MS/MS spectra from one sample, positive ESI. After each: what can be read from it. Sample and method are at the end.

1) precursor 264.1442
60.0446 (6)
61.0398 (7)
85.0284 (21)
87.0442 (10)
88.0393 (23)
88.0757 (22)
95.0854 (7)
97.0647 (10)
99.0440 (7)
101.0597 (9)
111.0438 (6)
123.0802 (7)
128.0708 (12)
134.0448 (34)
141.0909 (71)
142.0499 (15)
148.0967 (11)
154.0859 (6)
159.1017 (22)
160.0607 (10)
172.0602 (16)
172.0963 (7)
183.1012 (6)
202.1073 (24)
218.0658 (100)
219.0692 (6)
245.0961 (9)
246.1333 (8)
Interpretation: Tentative composition C11H22NO6+. Eluted at 0.5 min.
Assigned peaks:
m/z 246.1333 C11H20NO5+ (H2O lost)
m/z 202.1073 C9H16NO4+ (C2H6O2 lost)
m/z 183.1012 C10H15O3+ (CH7NO3 lost)
m/z 172.0963 C8H14NO3+ (C3H8O3 lost)
m/z 160.0607 C6H10NO4+
m/z 159.1017 C8H15O3+
m/z 154.0859 C8H12NO2+
m/z 148.0967 C6H14NO3+
m/z 142.0499 C6H8NO3+
m/z 141.0909 C8H13O2+
m/z 134.0448 C4H8NO4+
m/z 128.0708 C6H10NO2+
m/z 123.0802 C8H11O+
m/z 111.0438 C6H7O2+
m/z 101.0597 C5H9O2+
m/z 99.0440 C5H7O2+
m/z 97.0647 C6H9O+
m/z 95.0854 C7H11+
m/z 88.0757 C4H10NO+
m/z 88.0393 C3H6NO2+
m/z 87.0442 C4H7O2+
m/z 85.0284 C4H5O2+
m/z 60.0446 C2H6NO+

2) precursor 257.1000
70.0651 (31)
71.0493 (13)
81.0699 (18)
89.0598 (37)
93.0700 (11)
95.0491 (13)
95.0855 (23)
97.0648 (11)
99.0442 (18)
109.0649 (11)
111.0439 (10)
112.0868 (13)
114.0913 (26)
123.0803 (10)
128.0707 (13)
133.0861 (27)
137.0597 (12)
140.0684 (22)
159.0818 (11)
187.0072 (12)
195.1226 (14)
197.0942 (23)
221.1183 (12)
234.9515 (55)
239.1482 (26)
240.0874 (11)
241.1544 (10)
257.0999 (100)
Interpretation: Small ions: 137.0597 C8H9O2+, 133.0861 C6H13O3+, 128.0707 C6H10NO2+, 123.0803 C8H11O+, 114.0913 C6H12NO+, 112.0868 C5H10N3+, 111.0439 C6H7O2+, 99.0442 C5H7O2+, 97.0648 C6H9O+, 95.0855 C7H11+, 95.0491 C6H7O+, 93.0700 C7H9+, 89.0598 C4H9O2+, 81.0699 C6H9+, 71.0493 C4H7O+, 70.0651 C4H8N+. Often a marker: 133.0861 (polyethylene glycol unit), 89.0598 (polyethylene glycol unit), 70.0651 (proline immonium); isomers are possible. Eluted at 0.6 min.

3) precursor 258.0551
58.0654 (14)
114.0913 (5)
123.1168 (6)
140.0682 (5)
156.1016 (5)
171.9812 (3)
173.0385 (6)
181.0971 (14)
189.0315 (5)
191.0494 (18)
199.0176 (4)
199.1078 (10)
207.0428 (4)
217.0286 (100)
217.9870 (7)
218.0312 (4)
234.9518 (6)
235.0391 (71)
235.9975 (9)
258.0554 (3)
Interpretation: Small ions: 58.0654 C3H8N+. Eluted at 0.8 min.

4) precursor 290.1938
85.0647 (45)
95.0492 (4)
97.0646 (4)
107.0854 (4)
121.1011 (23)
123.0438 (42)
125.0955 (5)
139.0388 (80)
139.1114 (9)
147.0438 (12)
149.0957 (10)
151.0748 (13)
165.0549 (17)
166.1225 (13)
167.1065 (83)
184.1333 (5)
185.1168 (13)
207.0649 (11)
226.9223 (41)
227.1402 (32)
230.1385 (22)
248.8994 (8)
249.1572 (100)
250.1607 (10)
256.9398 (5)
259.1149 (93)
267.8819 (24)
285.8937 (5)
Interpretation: Small ions: 121.1011 C9H13+, 85.0647 C5H9O+. Eluted at 1.1 min.

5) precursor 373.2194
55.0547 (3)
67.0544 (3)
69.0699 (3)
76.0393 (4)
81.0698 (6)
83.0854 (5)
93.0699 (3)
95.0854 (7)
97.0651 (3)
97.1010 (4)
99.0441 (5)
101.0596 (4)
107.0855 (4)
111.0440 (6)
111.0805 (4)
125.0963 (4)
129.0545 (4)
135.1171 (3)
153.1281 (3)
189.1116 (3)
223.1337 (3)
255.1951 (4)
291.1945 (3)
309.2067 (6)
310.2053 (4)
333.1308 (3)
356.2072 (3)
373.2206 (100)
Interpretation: Tentative composition C17H34NaO7+. This ion alone may not settle the call. Eluted at 4.5 min.
Assigned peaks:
m/z 373.2206 precursor
m/z 255.1951 C15H27O3+
m/z 189.1116 C9H17O4+
m/z 153.1281 C10H17O+
m/z 135.1171 C10H15+
m/z 129.0545 C6H9O3+
m/z 125.0963 C8H13O+
m/z 111.0805 C7H11O+
m/z 111.0440 C6H7O2+
m/z 107.0855 C8H11+
m/z 101.0596 C5H9O2+
m/z 99.0441 C5H7O2+
m/z 97.1010 C7H13+
m/z 97.0651 C6H9O+
m/z 95.0854 C7H11+
m/z 93.0699 C7H9+
m/z 83.0854 C6H11+
m/z 81.0698 C6H9+
m/z 69.0699 C5H9+
m/z 67.0544 C5H7+
m/z 55.0547 C4H7+

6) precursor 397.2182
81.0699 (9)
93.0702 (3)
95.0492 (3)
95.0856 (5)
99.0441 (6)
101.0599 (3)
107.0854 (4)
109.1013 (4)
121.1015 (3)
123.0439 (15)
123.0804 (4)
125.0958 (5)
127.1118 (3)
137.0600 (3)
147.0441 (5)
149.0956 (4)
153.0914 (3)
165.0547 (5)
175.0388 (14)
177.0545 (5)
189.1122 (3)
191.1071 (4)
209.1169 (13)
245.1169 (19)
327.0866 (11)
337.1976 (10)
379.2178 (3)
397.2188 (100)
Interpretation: Precursor loses C2H4O2 to 337.1976. Small ions: 153.0914 C9H13O2+, 149.0956 C10H13O+, 137.0600 C8H9O2+, 127.1118 C8H15O+, 125.0958 C8H13O+, 123.0804 C8H11O+, 123.0439 C7H7O2+, 121.1015 C9H13+, 109.1013 C8H13+, 107.0854 C8H11+, 101.0599 C5H9O2+, 99.0441 C5H7O2+, 95.0856 C7H11+, 95.0492 C6H7O+, 93.0702 C7H9+, 81.0699 C6H9+. Eluted at 4.7 min.

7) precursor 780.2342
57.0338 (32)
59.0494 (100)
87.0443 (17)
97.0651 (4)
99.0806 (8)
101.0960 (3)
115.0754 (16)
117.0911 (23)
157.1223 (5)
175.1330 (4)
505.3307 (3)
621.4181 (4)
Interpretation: Small ions: 117.0911 C6H13O2+, 115.0754 C6H11O2+, 99.0806 C6H11O+, 87.0443 C4H7O2+, 59.0494 C3H7O+, 57.0338 C3H5O+. Eluted at 11.9 min.

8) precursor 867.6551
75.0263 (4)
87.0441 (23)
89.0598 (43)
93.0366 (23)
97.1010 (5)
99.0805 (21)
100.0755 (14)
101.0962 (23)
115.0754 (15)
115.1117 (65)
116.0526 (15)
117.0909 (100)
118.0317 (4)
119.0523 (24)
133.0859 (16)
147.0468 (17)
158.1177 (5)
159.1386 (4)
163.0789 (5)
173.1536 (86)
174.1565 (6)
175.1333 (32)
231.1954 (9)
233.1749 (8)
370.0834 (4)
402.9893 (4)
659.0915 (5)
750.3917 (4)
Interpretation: Small ions: 173.1536 C10H21O2+, 158.1177 C8H16NO2+, 133.0859 C6H13O3+, 117.0909 C6H13O2+, 115.1117 C7H15O+, 115.0754 C6H11O2+, 101.0962 C6H13O+, 100.0755 C5H10NO+, 99.0805 C6H11O+, 97.1010 C7H13+, 89.0598 C4H9O2+, 87.0441 C4H7O2+. Often a marker: 133.0859 (polyethylene glycol unit), 89.0598 (polyethylene glycol unit); isomers are possible. Eluted at 12.0 min.

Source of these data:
Acquired on: Q Exactive
Sample metadata: run type: pooled QC; method: C18 positive ESI Q Exactive Plus
Data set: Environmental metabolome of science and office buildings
Keywords: built environment
